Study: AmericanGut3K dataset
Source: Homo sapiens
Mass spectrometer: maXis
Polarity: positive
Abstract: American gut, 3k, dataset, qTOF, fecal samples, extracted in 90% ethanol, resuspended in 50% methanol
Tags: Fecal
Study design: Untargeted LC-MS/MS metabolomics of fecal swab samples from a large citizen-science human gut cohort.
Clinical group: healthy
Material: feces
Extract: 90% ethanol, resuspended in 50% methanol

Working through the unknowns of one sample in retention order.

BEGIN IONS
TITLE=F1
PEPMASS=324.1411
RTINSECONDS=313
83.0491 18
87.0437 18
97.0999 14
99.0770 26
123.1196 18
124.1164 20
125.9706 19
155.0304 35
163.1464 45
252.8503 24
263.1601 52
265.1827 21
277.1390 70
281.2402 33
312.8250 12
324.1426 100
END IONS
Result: Low-mass fragments fit 97.0999 C7H13+, 87.0437 C4H7O2+.

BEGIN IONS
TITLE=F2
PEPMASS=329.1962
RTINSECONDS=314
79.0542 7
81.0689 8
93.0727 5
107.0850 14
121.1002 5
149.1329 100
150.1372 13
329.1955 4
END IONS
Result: C17H29O6+; most likely C17H28O6 as [M+H]+. No structure assigned. Class: Carboxylic acids and derivatives.
Peak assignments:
- 79.0542 C6H7+
- 81.0689 C6H9+
- 107.0850 C8H11+
- 121.1002 C9H13+
- 149.1329 C11H17+
- 329.1955 C17H29O6+ (precursor)

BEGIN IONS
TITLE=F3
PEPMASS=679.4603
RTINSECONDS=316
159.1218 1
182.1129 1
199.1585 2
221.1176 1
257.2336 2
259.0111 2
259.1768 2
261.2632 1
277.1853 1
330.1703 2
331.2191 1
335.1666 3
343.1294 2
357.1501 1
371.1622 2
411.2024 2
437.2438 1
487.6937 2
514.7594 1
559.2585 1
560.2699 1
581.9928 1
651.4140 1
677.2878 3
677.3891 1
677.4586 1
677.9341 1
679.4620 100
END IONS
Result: Best ion formula, uncertain: C33H68NaO12+. This ion alone may not settle the call.
